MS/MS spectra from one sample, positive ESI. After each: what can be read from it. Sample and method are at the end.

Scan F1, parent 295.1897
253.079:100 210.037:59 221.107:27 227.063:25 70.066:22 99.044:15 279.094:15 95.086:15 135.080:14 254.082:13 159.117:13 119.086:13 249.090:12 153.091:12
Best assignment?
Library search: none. No confident formula. By mass alone: 159.117 C12H15+, 135.080 C9H11O+, 119.086 C9H11+, 99.044 C5H7O2+, 95.086 C7H11+. Retention time: 3.0 min.

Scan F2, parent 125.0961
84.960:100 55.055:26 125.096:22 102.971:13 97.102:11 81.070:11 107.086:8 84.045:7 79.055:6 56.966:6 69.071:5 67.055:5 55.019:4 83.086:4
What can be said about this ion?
Ion C8H13O+, likely [M+H]+ of C8H12O; structure open. Much of the strong signal is not assigned to this ion. Retention time: 3.1 min.

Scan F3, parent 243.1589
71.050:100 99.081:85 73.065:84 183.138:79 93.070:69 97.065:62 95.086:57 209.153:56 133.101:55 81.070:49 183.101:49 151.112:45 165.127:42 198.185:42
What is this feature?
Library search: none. No confident formula. Losses from the precursor: C2H4O2 to 183.138. By mass alone: 165.127 C11H17O+, 151.112 C10H15O+, 99.081 C6H11O+, 97.065 C6H9O+, 95.086 C7H11+, 93.070 C7H9+. Retention time: 3.1 min.

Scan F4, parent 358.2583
74.097:100 295.189:21 99.044:20[C5H7O2+] 277.179:19 153.091:15[C9H13O2+] 109.065:13[C7H9O+] 127.075:13[C7H11O2+] 95.086:12[C7H11+] 159.117:11[C12H15+] 107.086:11[C8H11+] 155.106:11[C9H15O2+] 149.096:10[C10H13O+] 201.127:10 137.096:10[C9H13O+]
What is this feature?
Ion formula probably C19H36NO5+. Retention time: 3.1 min.

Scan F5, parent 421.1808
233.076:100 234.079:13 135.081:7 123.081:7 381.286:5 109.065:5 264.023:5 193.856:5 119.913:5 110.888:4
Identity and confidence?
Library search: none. No confident formula. By mass alone: 135.081 C9H11O+, 123.081 C8H11O+. Retention time: 3.1 min.

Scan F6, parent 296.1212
296.121:100[C17H18N3S+ (precursor)] 253.079:29[C15H13N2S+ loss of C2H5N] 210.037:20[C13H8NS+ from *C1=Nc2ccccc2Sc2ccccc21] 99.044:18 173.132:12 159.117:12[C12H15+] 133.101:12[C10H13+] 125.096:11 95.086:11[C7H11+] 123.081:10 93.070:10[C7H9+] 221.107:9[C15H13N2+ loss of C2H5NS] 109.065:9 107.086:9[C8H11+]
What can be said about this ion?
Likely c1ccc2c(c1)N=C(N1CCNCC1)c1ccccc1S2 (C17H17N3S, [M+H]+). Retention time: 3.1 min.
Possible structures for C17H17N3S [M+H]+ (probability): c1ccc2c(c1)N=C(N1CCNCC1)c1ccccc1S2, p=0.76 | other, p=0.24

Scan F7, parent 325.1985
325.198:100[C16H30NaO5+ (precursor)] 59.050:42[C3H7O+] 123.081:9[C8H11O+] 99.044:7[C5H7O2+] 117.091:7[C6H13O2+] 109.065:6[C7H9O+] 125.096:6[C8H13O+] 97.065:5[C6H9O+] 165.091:5[C10H13O2+] 167.107:5[C10H15O2+] 57.034:5[C3H5O+] 111.081:4[C7H11O+] 107.086:4[C8H11+] 151.112:4[C10H15O+]
What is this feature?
Ion C16H30NaO5+, likely [M+Na]+ of C16H30O5; structure open. Another ion of the same compound would help confirm this. Retention time: 3.1 min.

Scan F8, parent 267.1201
267.120:100[C12H20NaO5+ (precursor)] 99.044:23[C5H7O2+] 109.065:7[C7H9O+] 69.034:7[C4H5O+] 249.148:7 93.070:7[C7H9+] 231.138:7 191.107:6[C12H15O2+ loss of H5NaO3] 71.050:6[C4H7O+] 145.101:5[C11H13+] 173.096:5[C12H13O+ loss of H7NaO4] 111.081:5[C7H11O+] 127.075:5[C7H11O2+] 107.086:4[C8H11+]
Best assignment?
Ion formula probably C12H20NaO5+. Retention time: 3.1 min.

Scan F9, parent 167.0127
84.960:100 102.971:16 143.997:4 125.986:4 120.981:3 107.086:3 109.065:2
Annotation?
Likely inorganic or metal-containing ion. Retention time: 3.1 min.

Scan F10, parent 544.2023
181.049:100[C9H9O4+] 185.081:26[C9H13O4+] 199.060:11[C9H11O5+] 182.053:10 153.055:7[C8H9O3+] 325.092:4[C15H17O8+] 343.102:4 155.070:4 86.097:3 120.081:2 184.073:2 91.889:2 129.102:2 140.046:2
Best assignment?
Tentatively COc1cc(C(=O)OCC2OC(Oc3cc(OC)c(OC)c(OC)c3)C(O)C(O)C2O)cc(OC)c1O or a related isomer (C24H30O13, [M+NH4]+). Class: Tannins. Retention time: 3.1 min.
Possible structures for C24H30O13 [M+NH4]+ (probability): COc1cc(C(=O)OCC2OC(Oc3cc(OC)c(OC)c(OC)c3)C(O)C(O)C2O)cc(OC)c1O, p=0.38 | other, p=0.62

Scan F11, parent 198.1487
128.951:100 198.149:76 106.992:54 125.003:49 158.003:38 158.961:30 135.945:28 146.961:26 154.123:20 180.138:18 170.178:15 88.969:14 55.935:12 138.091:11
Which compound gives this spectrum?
Ion formula probably C11H20NO2+. A better scan would help confirm this. Much of the strong signal is not assigned to this ion. Retention time: 3.2 min.

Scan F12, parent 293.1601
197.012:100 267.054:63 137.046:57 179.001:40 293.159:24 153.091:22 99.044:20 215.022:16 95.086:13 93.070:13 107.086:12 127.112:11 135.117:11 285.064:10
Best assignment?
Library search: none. No confident formula. By mass alone: 137.046 C5H5N4O+, 127.112 C8H15O+, 99.044 C5H7O2+, 95.086 C7H11+, 93.070 C7H9+. Retention time: 3.2 min.

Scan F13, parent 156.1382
72.081:100[C4H10N+ loss of C5H8O] 57.071:17[C4H9+ loss of C5H9NO] 125.003:13 106.992:12 97.008:5 73.085:5 55.055:4 105.034:3 78.998:2
Annotation?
Ion C9H18NO+, likely [M+H]+ of C9H17NO; structure open. Retention time: 3.2 min.

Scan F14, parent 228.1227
149.060:100[C9H9O2+ from *CCOC(=O)c1ccccc1] 105.034:27[C7H5O+ benzoyl] 150.063:12 106.037:2
Annotation?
Likely 2-(2-Hydroxyethoxy)ethyl benzoate, O=C(OCCOCCO)c1ccccc1 (C11H14O4, [M+NH4]+). Class: Benzene and substituted derivatives. Retention time: 3.2 min.
Possible structures for C11H14O4 [M+NH4]+ (probability): 2-(2-Hydroxyethoxy)ethyl benzoate, O=C(OCCOCCO)c1ccccc1, p=0.82 | other, p=0.18

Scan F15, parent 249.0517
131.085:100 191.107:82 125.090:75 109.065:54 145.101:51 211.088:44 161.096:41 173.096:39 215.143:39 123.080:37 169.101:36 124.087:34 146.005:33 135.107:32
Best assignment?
Composition C14H10NaO3+; not identified further. A better scan would help confirm this. Much of the strong signal is not assigned to this ion. Retention time: 3.2 min.

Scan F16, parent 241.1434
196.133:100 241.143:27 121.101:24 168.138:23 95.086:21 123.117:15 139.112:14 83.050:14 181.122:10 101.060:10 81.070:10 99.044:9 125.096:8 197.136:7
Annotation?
Ion formula probably C13H21O4+. Much of the strong signal is not assigned to this ion. Retention time: 3.2 min.

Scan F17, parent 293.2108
259.154:100 241.143:97 123.080:93[C8H11O+] 99.044:82[C5H7O2+] 107.086:62[C8H11+] 203.128:61 139.112:59[C9H15O+] 109.101:55[C8H13+] 81.070:53[C6H9+] 121.101:50[C9H13+] 95.086:47[C7H11+] 93.070:41[C7H9+] 147.117:38[C11H15+] 69.071:33[C5H9+]
Identity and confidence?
Composition C18H29O3+; not identified further. Retention time: 3.2 min.

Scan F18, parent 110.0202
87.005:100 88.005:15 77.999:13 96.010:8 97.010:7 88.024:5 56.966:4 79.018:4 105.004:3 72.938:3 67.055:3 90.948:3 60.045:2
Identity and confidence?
Likely magnesium adduct ion: MgC2H4N3O+. A better scan would help confirm this. Retention time: 3.2 min.

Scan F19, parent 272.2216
127.075:100[C7H11O2+] 205.080:49 74.097:28 153.091:28 83.050:26[C5H7O+] 109.101:26[C8H13+] 155.107:21[C9H15O2+] 209.153:18[C13H21O2+ loss of C2H9NO] 119.086:18[C9H11+] 133.101:17[C10H13+] 173.132:16[C13H17+ loss of C2H13NO3] 99.081:16[C6H11O+] 93.070:16[C7H9+] 62.982:15
Which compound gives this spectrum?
Ion formula probably C15H30NO3+. Retention time: 3.2 min.

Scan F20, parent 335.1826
335.182:100[C17H28NaO5+ (precursor)] 205.081:7 221.078:4[C10H14NaO4+] 85.065:2[C5H9O+] 125.096:2[C8H13O+] 99.044:2[C5H7O2+] 101.060:2[C5H9O2+] 123.080:2[C8H11O+] 151.112:2[C10H15O+] 189.005:2 111.081:2[C7H11O+] 93.070:2[C7H9+] 267.307:2 109.065:2[C7H9O+]
Which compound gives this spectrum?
Composition C17H28NaO5+; not identified further. Another ion of the same compound would help confirm this. Retention time: 3.3 min.

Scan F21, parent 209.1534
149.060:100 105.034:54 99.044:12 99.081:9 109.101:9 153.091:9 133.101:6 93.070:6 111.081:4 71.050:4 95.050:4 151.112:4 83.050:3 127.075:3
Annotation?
Ion C13H21O2+, likely [M+H]+ of C13H20O2; structure open. Much of the strong signal is not assigned to this ion. Retention time: 3.3 min.

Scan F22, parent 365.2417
194.115:100[C9H17NNaO2+] 195.118:11 251.125:2
What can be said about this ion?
Ion formula probably C18H34N2NaO4+. A better scan would help confirm this. Retention time: 3.3 min.

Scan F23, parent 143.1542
114.115:100 84.960:83 100.112:71[C6H14N+ loss of C2H5N] 120.024:34 121.966:30 72.081:23[C4H10N+ loss of C4H9N] 79.018:20 122.019:18 55.055:17[C4H7+ loss of C4H12N2] 97.102:17[C7H13+ loss of CH6N2] 71.050:12 102.971:11 143.154:11[C8H19N2+ (precursor)] 83.086:10[C6H11+ loss of C2H8N2]
Annotation?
Ion C8H19N2+, likely [M+H]+ of C8H18N2; structure open. Retention time: 3.3 min.

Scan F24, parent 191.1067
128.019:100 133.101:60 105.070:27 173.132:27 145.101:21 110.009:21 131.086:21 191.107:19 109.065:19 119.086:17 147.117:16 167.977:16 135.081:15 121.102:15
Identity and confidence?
Ion formula probably C12H15O2+. A better scan would help confirm this. Retention time: 3.3 min.

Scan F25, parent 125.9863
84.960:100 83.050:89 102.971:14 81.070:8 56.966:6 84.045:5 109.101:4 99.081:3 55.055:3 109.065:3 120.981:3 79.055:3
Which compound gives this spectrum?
Likely inorganic or metal-containing ion. A better scan would help confirm this. Retention time: 3.3 min.

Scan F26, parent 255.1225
149.060:100[C9H9O2+ from *CCOC(=O)c1ccccc1] 169.086:47[C9H13O3+ loss of C4H6O2] 71.050:30[C4H7O+] 224.037:24 85.029:21[C4H5O2+] 105.034:19[C7H5O+ benzoyl] 153.127:17[C10H17O+] 141.091:16[C8H13O2+] 81.070:13[C6H9+] 150.063:13 123.080:11[C8H11O+] 99.044:10[C5H7O2+] 111.081:9[C7H11O+] 121.029:8[C7H5O2+ from *OC(=O)c1ccccc1]
What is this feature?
Likely 2-[2-(2-hydroxyethoxy)ethoxy]ethyl benzoate, O=C(OCCOCCOCCO)c1ccccc1 (C13H18O5, [M+H]+). Class: Benzene and substituted derivatives. Retention time: 3.3 min.
Possible structures for C13H18O5 [M+H]+ (probability): 2-[2-(2-hydroxyethoxy)ethoxy]ethyl benzoate, O=C(OCCOCCOCCO)c1ccccc1, p=0.72 | other, p=0.28

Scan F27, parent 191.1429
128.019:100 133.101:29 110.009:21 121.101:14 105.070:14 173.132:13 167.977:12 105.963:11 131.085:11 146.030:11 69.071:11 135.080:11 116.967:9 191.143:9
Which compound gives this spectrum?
Composition C13H19O+; not identified further. Much of the strong signal is not assigned to this ion. Retention time: 3.3 min.

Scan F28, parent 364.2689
194.115:100 275.200:81[C18H27O2+ loss of H11NO4] 139.112:74[C9H15O+] 293.210:56[C18H29O3+ loss of H9NO3] 153.091:43[C9H13O2+] 81.070:41[C6H9+] 93.070:37[C7H9+] 155.106:36[C9H15O2+] 95.086:36[C7H11+] 67.055:32[C5H7+] 83.050:32[C5H7O+] 109.101:30[C8H13+] 121.101:30[C9H13+] 125.096:28[C8H13O+]
What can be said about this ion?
A weak lead: FA 18:1;O4, C18H34O6, [M+NH4]+. Retention time: 3.4 min.

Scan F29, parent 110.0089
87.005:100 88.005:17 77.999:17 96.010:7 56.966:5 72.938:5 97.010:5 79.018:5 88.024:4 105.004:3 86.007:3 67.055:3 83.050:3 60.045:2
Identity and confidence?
Likely magnesium adduct ion: MgC3H4NO2+. Retention time: 3.4 min.

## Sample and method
Sample origin: Homo sapiens
Mass spectrometer: Q Exactive
Study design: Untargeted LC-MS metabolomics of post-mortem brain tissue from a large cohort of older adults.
Material: brain tissue
Project: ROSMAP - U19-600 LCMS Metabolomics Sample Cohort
Keywords: brain
Repository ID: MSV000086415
